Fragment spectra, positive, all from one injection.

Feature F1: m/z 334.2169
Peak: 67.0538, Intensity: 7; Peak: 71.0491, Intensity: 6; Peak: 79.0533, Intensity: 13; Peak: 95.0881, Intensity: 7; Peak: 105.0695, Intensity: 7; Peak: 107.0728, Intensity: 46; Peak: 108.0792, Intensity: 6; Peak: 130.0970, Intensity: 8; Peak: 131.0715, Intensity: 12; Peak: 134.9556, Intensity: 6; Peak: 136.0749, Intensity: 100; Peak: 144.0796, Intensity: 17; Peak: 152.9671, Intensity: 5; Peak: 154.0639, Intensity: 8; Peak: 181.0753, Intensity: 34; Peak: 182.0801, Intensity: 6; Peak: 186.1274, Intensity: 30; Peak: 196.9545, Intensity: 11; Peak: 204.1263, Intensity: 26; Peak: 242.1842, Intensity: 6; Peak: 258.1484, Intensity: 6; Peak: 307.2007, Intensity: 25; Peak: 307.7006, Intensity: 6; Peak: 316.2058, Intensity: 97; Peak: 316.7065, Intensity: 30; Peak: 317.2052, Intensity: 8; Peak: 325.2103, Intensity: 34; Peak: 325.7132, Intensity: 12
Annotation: Tentative formulas, best first: C23H28NO+ (score 0.86, explains 55%). Top candidate: [M+H]+ of C23H27NO. Assuming C23H28NO+: assigned ions: 316.2058 C23H26N+, 186.1274 C13H16N+, 154.0639 C11H8N+, 144.0796 C10H10N+, 136.0749 C8H10NO+, 108.0792 C7H10N+, 105.0695 C8H9+, 79.0533 C6H7+, 71.0491 C4H7O+, 67.0538 C5H7+. Mass differences fit H2O to 316.2058. Elutes at 5.0 min.

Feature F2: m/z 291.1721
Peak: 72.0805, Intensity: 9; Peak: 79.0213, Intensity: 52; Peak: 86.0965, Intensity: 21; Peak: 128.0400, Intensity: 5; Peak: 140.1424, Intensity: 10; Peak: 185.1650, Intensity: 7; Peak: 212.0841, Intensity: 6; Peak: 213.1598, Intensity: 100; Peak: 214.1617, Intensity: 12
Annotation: Tentative formulas, best first: C13H27N2O3S+ (score 0.36, explains 84%). Small ions: 140.1424 C9H18N+, 86.0965 C5H12N+, 72.0805 C4H10N+. Possible markers: 86.0965 (leucine or isoleucine immonium). Elutes at 5.1 min.

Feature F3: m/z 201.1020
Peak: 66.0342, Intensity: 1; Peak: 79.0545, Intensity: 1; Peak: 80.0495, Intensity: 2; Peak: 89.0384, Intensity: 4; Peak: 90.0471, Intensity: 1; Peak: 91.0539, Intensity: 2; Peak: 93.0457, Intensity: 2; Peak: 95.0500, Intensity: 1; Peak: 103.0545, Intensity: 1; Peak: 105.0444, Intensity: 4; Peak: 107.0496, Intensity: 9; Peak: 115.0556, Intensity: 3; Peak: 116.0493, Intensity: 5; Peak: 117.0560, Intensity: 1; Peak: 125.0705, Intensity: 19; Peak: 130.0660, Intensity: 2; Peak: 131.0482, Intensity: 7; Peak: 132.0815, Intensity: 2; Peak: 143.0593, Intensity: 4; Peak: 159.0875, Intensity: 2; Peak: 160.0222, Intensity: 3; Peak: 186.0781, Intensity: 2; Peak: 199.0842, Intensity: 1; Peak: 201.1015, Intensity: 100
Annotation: Likely formula C12H12N2O ([M+H]+, ion C12H13N2O+). Elutes at 5.2 min.
Peak formulas, by exact mass: 66.0342 C4H4N+; 79.0545 C6H7+; 80.0495 C5H6N+; 89.0384 C7H5+; 91.0539 C7H7+; 95.0500 C6H7O+; 103.0545 C8H7+; 105.0444 C6H5N2+; 107.0496 C7H7O+; 116.0493 C8H6N+; 125.0705 C6H9N2O+; 131.0482 C9H7O+; 132.0815 C9H10N+; 143.0593 C9H7N2+; 201.1015 C12H13N2O+ (precursor)

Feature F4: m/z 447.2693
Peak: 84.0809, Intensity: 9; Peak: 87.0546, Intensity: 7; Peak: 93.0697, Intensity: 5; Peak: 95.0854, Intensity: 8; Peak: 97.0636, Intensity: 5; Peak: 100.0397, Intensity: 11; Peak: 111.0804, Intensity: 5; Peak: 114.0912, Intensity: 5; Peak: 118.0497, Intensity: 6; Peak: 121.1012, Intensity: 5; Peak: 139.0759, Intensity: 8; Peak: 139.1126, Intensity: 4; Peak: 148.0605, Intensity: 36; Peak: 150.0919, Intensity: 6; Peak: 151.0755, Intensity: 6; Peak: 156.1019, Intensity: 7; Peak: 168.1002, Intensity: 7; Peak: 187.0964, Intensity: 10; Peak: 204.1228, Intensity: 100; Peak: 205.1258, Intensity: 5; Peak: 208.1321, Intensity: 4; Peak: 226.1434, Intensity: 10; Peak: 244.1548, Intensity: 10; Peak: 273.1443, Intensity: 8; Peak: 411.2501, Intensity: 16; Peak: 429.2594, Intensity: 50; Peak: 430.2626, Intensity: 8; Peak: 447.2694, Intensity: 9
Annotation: Tentative formulas, best first: C21H39N2O8+ (score 0.61, explains 96%). Top candidate: [M+H]+ of C21H38N2O8. Assuming C21H39N2O8+: peaks explained: 429.2594 C21H37N2O7+, 411.2501 C21H35N2O6+, 273.1443 C12H21N2O5+, 244.1548 C12H22NO4+, 226.1434 C12H20NO3+, 208.1321 C12H18NO2+, 204.1228 C9H18NO4+, 187.0964 C9H15O4+, 168.1002 C9H14NO2+, 156.1019 C8H14NO2+, 151.0755 C9H11O2+, 150.0919 C9H12NO+, 148.0605 C5H10NO4+, 139.0759 C8H11O2+, 121.1012 C9H13+, 118.0497 C4H8NO3+, 114.0912 C6H12NO+, 111.0804 C7H11O+, 100.0397 C4H6NO2+, 97.0636 C6H9O+, 95.0854 C7H11+, 93.0697 C7H9+, 87.0546 C3H7N2O+, 84.0809 C5H10N+. Mass differences fit H2O to 429.2594, 2 H2O to 411.2501. Elutes at 5.2 min.

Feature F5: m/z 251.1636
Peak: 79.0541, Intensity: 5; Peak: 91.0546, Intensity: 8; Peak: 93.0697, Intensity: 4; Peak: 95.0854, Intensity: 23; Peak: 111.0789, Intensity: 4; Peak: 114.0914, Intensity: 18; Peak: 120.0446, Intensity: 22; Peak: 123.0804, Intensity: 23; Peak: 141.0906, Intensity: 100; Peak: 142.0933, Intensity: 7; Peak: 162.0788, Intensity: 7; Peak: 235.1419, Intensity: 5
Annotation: Likely formula C15H22O3 ([M+H]+, ion C15H23O3+). Elutes at 5.2 min.
Peak formulas, by exact mass: 79.0541 C6H7+; 91.0546 C7H7+; 93.0697 C7H9+; 95.0854 C7H11+; 111.0789 C7H11O+; 123.0804 C8H11O+; 141.0906 C8H13O2+

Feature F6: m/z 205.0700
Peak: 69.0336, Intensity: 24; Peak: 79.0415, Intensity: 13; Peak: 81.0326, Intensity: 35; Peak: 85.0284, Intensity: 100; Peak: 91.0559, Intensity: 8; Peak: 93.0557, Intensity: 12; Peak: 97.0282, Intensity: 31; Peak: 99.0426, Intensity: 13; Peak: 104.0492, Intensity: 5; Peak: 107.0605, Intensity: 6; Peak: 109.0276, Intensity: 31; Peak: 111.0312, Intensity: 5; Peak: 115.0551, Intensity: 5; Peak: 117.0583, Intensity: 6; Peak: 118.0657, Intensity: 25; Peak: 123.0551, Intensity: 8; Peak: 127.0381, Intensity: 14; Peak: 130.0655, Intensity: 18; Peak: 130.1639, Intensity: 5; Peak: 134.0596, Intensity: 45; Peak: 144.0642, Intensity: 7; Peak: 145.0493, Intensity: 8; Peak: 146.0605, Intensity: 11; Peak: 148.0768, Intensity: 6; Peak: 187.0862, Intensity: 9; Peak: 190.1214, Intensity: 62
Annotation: Ion formula probably C8H13O6+. Elutes at 5.2 min.
Peak formulas, by exact mass: 69.0336 C4H5O+; 81.0326 C5H5O+; 85.0284 C4H5O2+; 97.0282 C5H5O2+; 99.0426 C5H7O2+; 109.0276 C6H5O2+; 127.0381 C6H7O3+; 145.0493 C6H9O4+

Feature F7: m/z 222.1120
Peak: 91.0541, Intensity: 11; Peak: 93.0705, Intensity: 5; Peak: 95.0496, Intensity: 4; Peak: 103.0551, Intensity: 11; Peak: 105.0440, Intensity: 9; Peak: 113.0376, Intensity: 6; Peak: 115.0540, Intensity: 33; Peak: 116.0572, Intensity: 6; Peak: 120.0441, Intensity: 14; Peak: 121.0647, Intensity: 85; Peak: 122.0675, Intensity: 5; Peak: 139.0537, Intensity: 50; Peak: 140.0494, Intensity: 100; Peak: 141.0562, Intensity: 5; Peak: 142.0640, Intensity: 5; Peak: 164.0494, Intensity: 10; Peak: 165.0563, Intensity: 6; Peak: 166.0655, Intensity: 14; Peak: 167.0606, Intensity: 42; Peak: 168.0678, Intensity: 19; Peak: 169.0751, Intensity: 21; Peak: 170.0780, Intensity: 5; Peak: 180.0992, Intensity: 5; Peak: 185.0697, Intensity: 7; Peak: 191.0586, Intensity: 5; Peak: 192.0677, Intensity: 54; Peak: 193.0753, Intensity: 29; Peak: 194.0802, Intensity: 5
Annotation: Ion formula probably C12H16NO3+. This spectrum alone may not be enough to confirm it. Elutes at 5.2 min.
Ranked candidates for C12H15NO3 [M+H]+: N,O-Diacetyltyramine, CC(=O)NCCc1ccc(OC(C)=O)cc1, p=31%; not listed, p=69%
Peak formulas, by exact mass: 91.0541 C7H7+; 93.0705 C7H9+; 95.0496 C6H7O+; 103.0551 C8H7+; 113.0376 C9H5+; 115.0540 C9H7+; 120.0441 C7H6NO+; 121.0647 C8H9O+; 139.0537 C11H7+; 140.0494 C10H6N+; 142.0640 C10H8N+

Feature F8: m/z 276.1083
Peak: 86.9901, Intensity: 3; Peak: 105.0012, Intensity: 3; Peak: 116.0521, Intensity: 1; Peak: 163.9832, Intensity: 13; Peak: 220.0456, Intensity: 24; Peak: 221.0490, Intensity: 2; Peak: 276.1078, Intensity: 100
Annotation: Tentative formulas, best first: C12H22NO2S2+ (score 0.70, explains 87%); C11H18NO7+ (score 0.08, explains 53%). Top candidate: [M+H]+ of C12H21NO2S2. Assuming C12H22NO2S2+: fragment formulas: 220.0456 C8H14NO2S2+, 163.9832 C4H6NO2S2+, 116.0521 C5H10NS+, 105.0012 C3H5O2S+, 86.9901 C3H3OS+. Mass differences fit C4H8 to 220.0456. Elutes at 5.2 min.

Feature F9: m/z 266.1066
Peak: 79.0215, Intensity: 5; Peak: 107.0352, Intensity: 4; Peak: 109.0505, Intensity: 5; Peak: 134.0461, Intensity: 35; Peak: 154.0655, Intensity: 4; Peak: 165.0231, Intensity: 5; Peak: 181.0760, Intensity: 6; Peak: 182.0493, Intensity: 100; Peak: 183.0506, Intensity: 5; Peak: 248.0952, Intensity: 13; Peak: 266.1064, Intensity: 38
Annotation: [M+H]+ of C11H15N5OS, probably CSc1nc(NCC=C(C)CO)c2[nH]cnc2n1. Likely class: Imidazopyrimidines. Elutes at 5.2 min.
Ranked candidates for C11H15N5OS [M+H]+: CSc1nc(NCC=C(C)CO)c2[nH]cnc2n1, p=72%; not listed, p=28%
Peak formulas, by exact mass: 79.0215 C2H7OS+; 107.0352 C4H3N4+; 109.0505 C4H5N4+; 134.0461 C5H4N5+; 165.0231 C6H5N4S+ (piece *c1nc(SC)nc2nc[nH]c12); 182.0493 C6H8N5S+ (piece *Nc1nc(SC)nc2nc[nH]c12); 248.0952 C11H14N5S+; 266.1064 C11H16N5OS+ (precursor)

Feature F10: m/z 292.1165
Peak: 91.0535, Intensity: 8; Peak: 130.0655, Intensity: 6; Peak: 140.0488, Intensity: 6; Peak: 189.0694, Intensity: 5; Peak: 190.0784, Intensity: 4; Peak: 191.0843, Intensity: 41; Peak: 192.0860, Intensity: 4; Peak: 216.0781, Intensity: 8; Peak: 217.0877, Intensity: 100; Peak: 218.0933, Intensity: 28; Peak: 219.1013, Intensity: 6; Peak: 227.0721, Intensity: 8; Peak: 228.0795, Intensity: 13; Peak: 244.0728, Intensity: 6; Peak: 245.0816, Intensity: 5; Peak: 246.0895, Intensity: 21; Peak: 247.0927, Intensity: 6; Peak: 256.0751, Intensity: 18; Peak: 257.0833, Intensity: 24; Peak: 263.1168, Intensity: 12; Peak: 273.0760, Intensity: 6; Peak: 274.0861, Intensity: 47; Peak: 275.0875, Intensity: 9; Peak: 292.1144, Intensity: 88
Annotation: Ion formula probably C18H15N2O2+. The selected precursor is its M+1 isotope peak. Elutes at 5.4 min.

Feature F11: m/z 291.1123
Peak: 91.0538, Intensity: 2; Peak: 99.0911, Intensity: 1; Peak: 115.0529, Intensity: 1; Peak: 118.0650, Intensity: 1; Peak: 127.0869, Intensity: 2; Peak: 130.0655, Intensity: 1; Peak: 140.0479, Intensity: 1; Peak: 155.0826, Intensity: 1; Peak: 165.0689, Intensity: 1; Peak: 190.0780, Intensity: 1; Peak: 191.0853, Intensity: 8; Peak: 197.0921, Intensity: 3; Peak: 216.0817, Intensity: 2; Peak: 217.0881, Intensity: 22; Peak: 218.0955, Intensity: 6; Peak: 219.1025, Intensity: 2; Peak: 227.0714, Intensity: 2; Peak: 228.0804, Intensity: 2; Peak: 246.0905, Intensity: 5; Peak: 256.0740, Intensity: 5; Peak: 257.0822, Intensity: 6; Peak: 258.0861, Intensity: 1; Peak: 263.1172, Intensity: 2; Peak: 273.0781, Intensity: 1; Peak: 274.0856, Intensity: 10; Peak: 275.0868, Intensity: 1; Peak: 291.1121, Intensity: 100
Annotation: Likely formula C18H14N2O2 ([M+H]+, ion C18H15N2O2+). Elutes at 5.4 min.
Peak formulas, by exact mass: 91.0538 C7H7+; 115.0529 C9H7+; 118.0650 C8H8N+; 130.0655 C9H8N+; 140.0479 C10H6N+; 165.0689 C13H9+; 191.0853 C15H11+; 216.0817 C16H10N+; 217.0881 C16H11N+•; 218.0955 C16H12N+; 228.0804 C17H10N+; 246.0905 C17H12NO+; 256.0740 C18H10NO+; 257.0822 C18H11NO+•; 263.1172 C17H15N2O+; 274.0856 C18H12NO2+; 291.1121 C18H15N2O2+ (precursor)

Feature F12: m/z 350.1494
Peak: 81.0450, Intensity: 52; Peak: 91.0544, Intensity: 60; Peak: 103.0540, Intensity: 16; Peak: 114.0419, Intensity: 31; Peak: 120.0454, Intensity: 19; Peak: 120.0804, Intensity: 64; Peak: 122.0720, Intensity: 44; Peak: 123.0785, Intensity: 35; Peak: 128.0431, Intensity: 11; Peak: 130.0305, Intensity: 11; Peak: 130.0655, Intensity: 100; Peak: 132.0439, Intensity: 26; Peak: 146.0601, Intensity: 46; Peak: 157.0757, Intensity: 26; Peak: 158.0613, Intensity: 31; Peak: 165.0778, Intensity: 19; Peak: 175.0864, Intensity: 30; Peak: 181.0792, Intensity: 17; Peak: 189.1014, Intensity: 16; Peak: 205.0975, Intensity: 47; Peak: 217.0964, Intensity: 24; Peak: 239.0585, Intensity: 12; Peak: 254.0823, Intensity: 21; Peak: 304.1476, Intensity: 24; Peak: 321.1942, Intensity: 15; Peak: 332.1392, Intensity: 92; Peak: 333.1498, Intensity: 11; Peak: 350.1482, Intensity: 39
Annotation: Likely formula C20H19N3O3 ([M+H]+, ion C20H20N3O3+). Likely class: Indoles and derivatives. Elutes at 5.4 min.
Ranked candidates for C20H19N3O3 [M+H]+: O=C1NC(Cc2ccccc2)C(=O)N2C1CC1(O)c3ccccc3NC21, p=43%; not listed, p=57%
Peak formulas, by exact mass: 81.0450 C4H5N2+; 91.0544 C7H7+; 103.0540 C8H7+; 120.0804 C8H10N+; 123.0785 C6H9N3+•; 130.0655 C9H8N+; 132.0439 C8H6NO+; 146.0601 C9H8NO+; 157.0757 C10H9N2+; 165.0778 C9H11NO2+•; 175.0864 C10H11N2O+; 189.1014 C11H13N2O+; 205.0975 C11H13N2O2+; 217.0964 C12H13N2O2+; 254.0823 C18H10N2+•; 332.1392 C20H18N3O2+; 350.1482 C20H20N3O3+ (precursor)

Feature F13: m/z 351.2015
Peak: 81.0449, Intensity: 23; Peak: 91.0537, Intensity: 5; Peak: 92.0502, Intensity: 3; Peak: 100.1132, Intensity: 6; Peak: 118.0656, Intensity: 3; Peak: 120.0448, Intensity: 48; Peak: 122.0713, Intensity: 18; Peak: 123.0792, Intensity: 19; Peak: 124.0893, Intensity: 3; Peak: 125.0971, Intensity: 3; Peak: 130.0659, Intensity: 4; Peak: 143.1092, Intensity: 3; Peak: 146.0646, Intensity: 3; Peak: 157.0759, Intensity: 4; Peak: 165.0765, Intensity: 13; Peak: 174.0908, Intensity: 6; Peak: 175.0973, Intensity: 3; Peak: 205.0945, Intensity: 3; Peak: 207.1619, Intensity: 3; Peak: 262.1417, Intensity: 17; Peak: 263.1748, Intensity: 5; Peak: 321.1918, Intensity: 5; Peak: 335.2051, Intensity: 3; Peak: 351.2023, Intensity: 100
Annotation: Tentative formulas, best first: C17H27N4O4+ (score 0.21, explains 86%). Mass differences fit CH2O to 321.1918. Small ions: 130.0659 C9H8N+, 118.0656 C8H8N+, 92.0502 C6H6N+, 91.0537 C7H7+, 81.0449 C4H5N2+. Elutes at 5.4 min.

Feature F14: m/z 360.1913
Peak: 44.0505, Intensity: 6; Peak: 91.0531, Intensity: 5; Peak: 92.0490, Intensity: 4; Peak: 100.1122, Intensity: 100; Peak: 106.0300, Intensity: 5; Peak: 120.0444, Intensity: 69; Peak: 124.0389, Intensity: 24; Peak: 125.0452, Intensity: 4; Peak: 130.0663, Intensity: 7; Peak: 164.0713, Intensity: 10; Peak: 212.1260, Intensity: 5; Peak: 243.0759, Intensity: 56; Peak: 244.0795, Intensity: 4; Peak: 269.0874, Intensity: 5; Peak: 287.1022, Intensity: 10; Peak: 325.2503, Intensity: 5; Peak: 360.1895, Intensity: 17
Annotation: Tentative formulas, best first: C17H31NO5P+ (score 0.52, explains 81%); C19H26N3O4+ (score 0.18, explains 77%). Top candidate: [M+H]+ of C17H30NO5P. Assuming C17H31NO5P+: main product ions: 287.1022 C13H20O5P+, 243.0759 C11H16O4P+, 164.0713 C9H10NO2+, 124.0389 C6H6NO2+, 120.0444 C7H6NO+, 100.1122 C6H14N+, 92.0490 C6H6N+, 91.0531 C7H7+, 44.0505 C2H6N+. Elutes at 5.4 min.

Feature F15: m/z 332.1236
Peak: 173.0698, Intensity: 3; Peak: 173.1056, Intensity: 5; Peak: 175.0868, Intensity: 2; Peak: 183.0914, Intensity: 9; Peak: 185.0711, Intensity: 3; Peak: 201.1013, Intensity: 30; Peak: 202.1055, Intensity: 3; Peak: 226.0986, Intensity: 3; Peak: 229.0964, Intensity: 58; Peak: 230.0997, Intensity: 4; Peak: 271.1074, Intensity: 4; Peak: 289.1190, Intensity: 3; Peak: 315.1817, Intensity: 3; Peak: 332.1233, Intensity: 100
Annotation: Likely formula C16H17N3O5 ([M+H]+, ion C16H18N3O5+). Elutes at 5.6 min.
Peak formulas, by exact mass: 173.0698 C10H9N2O+; 173.1056 C11H13N2+; 175.0868 C10H11N2O+; 183.0914 C12H11N2+; 185.0711 C11H9N2O+; 201.1013 C12H13N2O+; 229.0964 C13H13N2O2+; 271.1074 C15H15N2O3+; 289.1190 C15H17N2O4+; 332.1233 C16H18N3O5+ (precursor)

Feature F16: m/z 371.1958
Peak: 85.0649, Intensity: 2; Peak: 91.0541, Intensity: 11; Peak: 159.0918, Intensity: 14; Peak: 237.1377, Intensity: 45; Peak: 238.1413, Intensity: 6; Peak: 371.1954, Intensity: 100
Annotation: Tentative formulas, best first: C21H27N2O4+ (score 0.48, explains 87%). Small ions: 91.0541 C7H7+. Possible markers: 91.0541 (benzyl or tropylium). Elutes at 5.6 min.

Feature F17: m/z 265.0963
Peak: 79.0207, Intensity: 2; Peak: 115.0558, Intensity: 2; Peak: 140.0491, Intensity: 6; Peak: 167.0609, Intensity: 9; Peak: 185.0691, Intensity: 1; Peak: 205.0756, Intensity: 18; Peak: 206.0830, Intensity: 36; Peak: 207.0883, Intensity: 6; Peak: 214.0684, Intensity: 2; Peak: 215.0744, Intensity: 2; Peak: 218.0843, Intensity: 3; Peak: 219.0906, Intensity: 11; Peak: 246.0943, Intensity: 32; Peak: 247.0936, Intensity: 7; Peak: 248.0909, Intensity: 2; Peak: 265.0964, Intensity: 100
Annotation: [M+H]+ of C16H12N2O2, probably Perlolyrine, OCc1ccc(-c2nccc3c2[nH]c2ccccc23)o1. Elutes at 5.6 min.
Ranked candidates for C16H12N2O2 [M+H]+: Perlolyrine, OCc1ccc(-c2nccc3c2[nH]c2ccccc23)o1, p=74%; [2-(9H-pyrido[3,4-b]indol-1-yl)furan-3-yl]methanol, OCc1ccoc1-c1nccc2c1[nH]c1ccccc12, p=3%; not listed, p=23%
Peak formulas, by exact mass: 140.0491 C10H6N+; 167.0609 C11H7N2+ (piece *c1nccc2c1[nH]c1ccccc12); 185.0691 C11H9N2O+; 205.0756 C14H9N2+; 206.0830 C14H10N2+•; 219.0906 C15H11N2+; 265.0964 C16H13N2O2+ (precursor)

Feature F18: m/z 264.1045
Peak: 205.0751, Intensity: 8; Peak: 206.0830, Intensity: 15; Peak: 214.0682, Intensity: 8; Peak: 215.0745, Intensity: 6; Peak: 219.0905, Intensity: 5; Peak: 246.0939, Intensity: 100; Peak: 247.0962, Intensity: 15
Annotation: Tentative formulas, best first: C14H18NO2S+ (score 0.30, explains 62%); C8H19NNaO7+ (score 0.17, explains 44%). Mass differences fit H2O to 246.0939. Elutes at 5.6 min.

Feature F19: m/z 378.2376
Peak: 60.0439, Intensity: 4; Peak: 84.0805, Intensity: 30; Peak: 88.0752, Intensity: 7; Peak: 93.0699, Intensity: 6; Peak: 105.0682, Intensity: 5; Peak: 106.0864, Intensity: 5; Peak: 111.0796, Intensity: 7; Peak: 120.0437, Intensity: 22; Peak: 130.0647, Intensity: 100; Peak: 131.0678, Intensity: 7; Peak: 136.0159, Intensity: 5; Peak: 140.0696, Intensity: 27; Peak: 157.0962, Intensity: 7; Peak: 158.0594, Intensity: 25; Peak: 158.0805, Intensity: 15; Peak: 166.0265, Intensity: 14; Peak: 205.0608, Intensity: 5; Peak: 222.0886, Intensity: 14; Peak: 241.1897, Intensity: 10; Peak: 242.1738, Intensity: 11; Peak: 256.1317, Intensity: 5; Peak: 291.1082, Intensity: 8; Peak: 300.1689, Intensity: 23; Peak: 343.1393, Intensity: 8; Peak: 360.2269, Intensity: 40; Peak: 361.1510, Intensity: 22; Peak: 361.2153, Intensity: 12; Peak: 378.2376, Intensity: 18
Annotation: Ion formula probably C20H32N3O4+. Elutes at 5.8 min.
Peak formulas, by exact mass: 60.0439 C2H6NO+; 84.0805 C5H10N+; 88.0752 C4H10NO+; 93.0699 C7H9+; 106.0864 C4H12NO2+; 111.0796 C7H11O+; 120.0437 C7H6NO+; 130.0647 C9H8N+; 140.0696 C7H10NO2+; 157.0962 C7H13N2O2+; 158.0594 C10H8NO+; 158.0805 C7H12NO3+; 166.0265 C8H6O4+•; 205.0608 C10H9N2O3+; 222.0886 C12H14O4+•; 241.1897 C13H25N2O2+; 242.1738 C13H24NO3+; 300.1689 C17H22N3O2+; 360.2269 C20H30N3O3+; 378.2376 C20H32N3O4+ (precursor)

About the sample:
Sample origin: Streptomyces sp. BRA-346
Mass spectrometer: ESI-qQTOF Impact II
Medium: A1 medium
Dose: 100 uM
Treatment: procaine
Project: Streptomyces sp. BRA-346 ChemicalElicitation
Accession: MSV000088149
